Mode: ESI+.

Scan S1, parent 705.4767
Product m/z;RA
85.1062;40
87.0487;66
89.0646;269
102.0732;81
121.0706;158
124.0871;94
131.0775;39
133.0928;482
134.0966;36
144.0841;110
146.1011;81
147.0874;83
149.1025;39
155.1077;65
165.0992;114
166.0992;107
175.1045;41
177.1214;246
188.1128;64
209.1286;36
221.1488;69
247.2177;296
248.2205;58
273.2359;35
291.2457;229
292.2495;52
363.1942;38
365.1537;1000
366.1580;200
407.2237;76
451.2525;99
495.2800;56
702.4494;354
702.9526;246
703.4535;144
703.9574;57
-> Fragments with one fitting formula: 155.1077 C9H15O2+, 124.0871 C6H10N3+. Eluted at 6.9 min.

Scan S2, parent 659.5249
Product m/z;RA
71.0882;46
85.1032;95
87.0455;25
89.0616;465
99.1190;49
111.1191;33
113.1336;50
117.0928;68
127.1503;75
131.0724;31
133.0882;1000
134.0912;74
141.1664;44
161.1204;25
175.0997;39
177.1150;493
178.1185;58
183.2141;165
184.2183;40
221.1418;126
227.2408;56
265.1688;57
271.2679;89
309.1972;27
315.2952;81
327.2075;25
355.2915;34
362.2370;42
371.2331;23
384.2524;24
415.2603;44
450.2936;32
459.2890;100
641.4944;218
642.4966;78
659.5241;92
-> Tentative composition C39H72NaO6+. The call may need more than this one scan. Some main peaks are unassigned, so the spectrum may be mixed. Eluted at 7.5 min.

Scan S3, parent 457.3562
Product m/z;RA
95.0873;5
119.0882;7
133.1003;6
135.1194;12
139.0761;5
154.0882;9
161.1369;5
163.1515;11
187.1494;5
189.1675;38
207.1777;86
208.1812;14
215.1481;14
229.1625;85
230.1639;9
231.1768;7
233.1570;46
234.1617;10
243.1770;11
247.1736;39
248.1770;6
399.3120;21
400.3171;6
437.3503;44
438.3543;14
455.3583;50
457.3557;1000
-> Neutral losses: HF to 437.3503. Fragments with one fitting formula: 139.0761 C8H11O2+. Eluted at 7.6 min.

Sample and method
Organism or sample type: Homo sapiens
Instrument: maXis
Preparation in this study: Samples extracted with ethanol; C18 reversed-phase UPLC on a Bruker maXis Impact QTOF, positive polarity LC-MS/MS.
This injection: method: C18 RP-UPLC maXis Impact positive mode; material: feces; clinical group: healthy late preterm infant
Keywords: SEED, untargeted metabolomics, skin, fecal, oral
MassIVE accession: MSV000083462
